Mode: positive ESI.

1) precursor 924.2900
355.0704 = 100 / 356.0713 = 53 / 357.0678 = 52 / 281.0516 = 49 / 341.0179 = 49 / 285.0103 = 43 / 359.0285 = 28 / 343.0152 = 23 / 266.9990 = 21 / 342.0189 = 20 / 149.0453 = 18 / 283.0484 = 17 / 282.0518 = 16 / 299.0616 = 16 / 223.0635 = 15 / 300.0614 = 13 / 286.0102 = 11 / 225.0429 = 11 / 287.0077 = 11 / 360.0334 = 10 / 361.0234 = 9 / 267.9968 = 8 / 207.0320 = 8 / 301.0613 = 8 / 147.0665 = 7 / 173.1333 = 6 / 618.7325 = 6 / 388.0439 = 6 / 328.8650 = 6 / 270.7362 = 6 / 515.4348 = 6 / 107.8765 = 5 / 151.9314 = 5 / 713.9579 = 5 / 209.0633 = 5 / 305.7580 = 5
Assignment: Fragments with one fitting formula: 173.1333 C13H17+, 147.0665 C7H7N4+. It comes off at 1334 s.

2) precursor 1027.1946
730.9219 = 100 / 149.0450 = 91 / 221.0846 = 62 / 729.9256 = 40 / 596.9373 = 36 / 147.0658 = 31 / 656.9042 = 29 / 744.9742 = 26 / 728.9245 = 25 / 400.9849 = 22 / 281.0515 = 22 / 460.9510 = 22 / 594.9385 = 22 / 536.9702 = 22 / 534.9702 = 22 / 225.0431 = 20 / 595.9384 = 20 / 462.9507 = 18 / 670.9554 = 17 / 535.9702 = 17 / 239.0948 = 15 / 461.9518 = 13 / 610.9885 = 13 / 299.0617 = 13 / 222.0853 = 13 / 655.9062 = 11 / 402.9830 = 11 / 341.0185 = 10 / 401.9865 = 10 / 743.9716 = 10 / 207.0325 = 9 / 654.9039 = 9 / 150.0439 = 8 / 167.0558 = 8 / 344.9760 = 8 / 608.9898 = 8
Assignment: Fragments with one fitting formula: 149.0450 C5H9O5+, 147.0658 C6H11O4+. It comes off at 1351 s.

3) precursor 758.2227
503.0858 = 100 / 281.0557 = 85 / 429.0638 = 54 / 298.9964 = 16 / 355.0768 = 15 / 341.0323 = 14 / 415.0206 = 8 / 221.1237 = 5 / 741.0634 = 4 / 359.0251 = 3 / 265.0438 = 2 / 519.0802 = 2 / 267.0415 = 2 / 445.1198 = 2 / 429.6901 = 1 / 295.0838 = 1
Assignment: Reads as siloxane background ion. A better scan would help confirm this. It comes off at 1357 s.

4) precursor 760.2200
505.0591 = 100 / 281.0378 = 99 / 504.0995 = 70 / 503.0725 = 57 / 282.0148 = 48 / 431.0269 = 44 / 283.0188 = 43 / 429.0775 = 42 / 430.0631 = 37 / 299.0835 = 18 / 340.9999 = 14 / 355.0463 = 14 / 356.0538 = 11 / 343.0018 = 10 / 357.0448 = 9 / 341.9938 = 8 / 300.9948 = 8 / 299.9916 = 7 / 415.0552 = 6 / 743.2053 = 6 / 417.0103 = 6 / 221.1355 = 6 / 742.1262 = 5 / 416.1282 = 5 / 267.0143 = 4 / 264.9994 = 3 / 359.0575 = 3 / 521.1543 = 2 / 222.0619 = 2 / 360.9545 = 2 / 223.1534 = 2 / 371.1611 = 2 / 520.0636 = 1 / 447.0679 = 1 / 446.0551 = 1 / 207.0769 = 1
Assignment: Reads as siloxane background ion. A better scan would help confirm this. It comes off at 1357 s.

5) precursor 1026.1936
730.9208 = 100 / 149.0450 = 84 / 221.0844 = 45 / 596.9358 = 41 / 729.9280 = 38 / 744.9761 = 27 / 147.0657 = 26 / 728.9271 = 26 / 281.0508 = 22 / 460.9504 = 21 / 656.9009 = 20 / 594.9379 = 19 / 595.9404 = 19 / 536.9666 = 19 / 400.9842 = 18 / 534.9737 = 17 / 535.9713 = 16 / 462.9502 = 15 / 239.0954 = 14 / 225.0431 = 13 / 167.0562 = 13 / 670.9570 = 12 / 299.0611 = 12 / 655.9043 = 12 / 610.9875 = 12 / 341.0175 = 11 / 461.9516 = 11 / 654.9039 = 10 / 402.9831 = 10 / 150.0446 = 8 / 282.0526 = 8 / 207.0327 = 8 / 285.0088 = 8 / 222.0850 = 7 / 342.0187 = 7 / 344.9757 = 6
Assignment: Fragments with one fitting formula: 167.0562 C6H7N4O2+, 149.0450 C5H9O5+, 147.0657 C6H11O4+. It comes off at 1359 s.

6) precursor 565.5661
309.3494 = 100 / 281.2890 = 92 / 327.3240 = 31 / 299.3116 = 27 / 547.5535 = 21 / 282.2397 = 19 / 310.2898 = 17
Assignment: Composition C36H73N2O2+; not identified further. A better scan would help confirm this. Much of the strong signal is not assigned to this ion. It comes off at 1364 s.

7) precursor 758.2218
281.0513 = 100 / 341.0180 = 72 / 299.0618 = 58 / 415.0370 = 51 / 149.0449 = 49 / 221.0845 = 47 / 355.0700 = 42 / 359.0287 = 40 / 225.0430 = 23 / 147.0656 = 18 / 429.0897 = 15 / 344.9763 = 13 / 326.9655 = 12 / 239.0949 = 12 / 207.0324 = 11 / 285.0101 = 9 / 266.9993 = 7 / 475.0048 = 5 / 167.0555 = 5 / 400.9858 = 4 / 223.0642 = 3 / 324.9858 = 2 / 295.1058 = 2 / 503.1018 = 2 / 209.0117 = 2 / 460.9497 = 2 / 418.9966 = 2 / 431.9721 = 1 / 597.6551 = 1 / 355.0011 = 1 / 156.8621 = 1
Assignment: Fragments with one fitting formula: 149.0449 C5H9O5+, 147.0656 C6H11O4+. It comes off at 1365 s.

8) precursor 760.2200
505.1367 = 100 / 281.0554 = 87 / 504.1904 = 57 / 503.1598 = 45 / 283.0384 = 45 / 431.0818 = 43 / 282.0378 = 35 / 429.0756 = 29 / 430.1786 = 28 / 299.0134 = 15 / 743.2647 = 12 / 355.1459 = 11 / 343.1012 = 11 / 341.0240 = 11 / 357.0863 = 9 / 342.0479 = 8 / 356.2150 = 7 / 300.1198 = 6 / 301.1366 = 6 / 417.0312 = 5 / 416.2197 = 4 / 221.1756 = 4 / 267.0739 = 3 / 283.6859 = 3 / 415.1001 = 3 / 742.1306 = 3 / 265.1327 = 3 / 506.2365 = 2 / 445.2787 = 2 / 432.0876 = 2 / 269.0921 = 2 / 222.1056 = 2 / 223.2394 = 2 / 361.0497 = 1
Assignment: Reads as siloxane background ion. A better scan would help confirm this. It comes off at 1366 s.

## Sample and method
Organism: Homo sapiens
Acquired on: LTQ Velos ETD
Run details: material: cerebrospinal fluid; method: LC-MS/MS lipidomics, positive mode; clinical group: reference population, no known metabolic disease
Dataset: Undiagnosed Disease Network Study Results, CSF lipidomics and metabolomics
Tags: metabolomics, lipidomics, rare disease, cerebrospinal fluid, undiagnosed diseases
